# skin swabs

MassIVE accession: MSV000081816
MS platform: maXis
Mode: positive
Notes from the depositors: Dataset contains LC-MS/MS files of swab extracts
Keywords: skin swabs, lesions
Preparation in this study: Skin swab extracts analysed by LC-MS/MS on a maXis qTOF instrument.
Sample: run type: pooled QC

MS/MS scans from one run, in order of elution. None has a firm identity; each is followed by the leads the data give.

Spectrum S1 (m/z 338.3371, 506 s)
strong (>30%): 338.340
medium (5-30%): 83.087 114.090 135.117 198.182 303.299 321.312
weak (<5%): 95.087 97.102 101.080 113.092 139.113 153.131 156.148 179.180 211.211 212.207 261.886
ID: The ion is C22H44NO+. This scan alone may not settle the call.

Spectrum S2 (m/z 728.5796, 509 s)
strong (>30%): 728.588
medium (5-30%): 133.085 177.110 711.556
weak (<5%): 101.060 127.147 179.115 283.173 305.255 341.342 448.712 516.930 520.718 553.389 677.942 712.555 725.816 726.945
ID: Tentative composition C38H82NO11+. This scan alone may not settle the call.
Peak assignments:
101.060 C5H9O2+
127.147 C9H19+
283.173 C12H27O7+
341.342 C22H45O2+
711.556 C38H79O11+ loss of NH3
712.555 C37H78NO11+ loss of CH4
728.588 precursor

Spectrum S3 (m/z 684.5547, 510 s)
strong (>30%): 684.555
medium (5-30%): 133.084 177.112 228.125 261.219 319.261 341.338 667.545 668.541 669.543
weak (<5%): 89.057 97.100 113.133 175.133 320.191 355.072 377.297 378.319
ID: Tentative composition C36H78NO10+. This ion alone may not settle the call.
Peak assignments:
97.100 C7H13+
113.133 C8H17+
175.133 C9H19O3+
228.125 C11H18NO4+
261.219 C18H29O+
319.261 C21H35O2+
341.338 C22H45O2+
378.319 C20H44NO5+
684.555 precursor

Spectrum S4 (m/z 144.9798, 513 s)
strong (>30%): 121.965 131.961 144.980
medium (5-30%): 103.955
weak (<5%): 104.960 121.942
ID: Likely inorganic or metal-containing ion.

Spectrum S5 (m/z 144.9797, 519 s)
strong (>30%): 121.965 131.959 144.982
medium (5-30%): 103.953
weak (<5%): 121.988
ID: Likely inorganic or metal-containing ion.

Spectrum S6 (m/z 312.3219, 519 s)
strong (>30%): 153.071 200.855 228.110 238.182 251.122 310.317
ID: The ion is C20H42NO+. This scan alone may not settle the call.

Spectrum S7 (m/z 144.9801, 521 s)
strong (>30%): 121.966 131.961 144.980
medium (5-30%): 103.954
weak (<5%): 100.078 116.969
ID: Probably not a sample metabolite as such: iron adduct ion, FeC3H7NO2+. This scan alone may not settle the call.

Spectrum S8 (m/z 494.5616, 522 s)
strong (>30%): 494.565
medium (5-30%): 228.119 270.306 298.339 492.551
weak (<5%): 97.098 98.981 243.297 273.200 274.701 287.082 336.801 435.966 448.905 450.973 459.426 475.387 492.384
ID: Tentative composition C34H72N+. This scan alone may not settle the call.
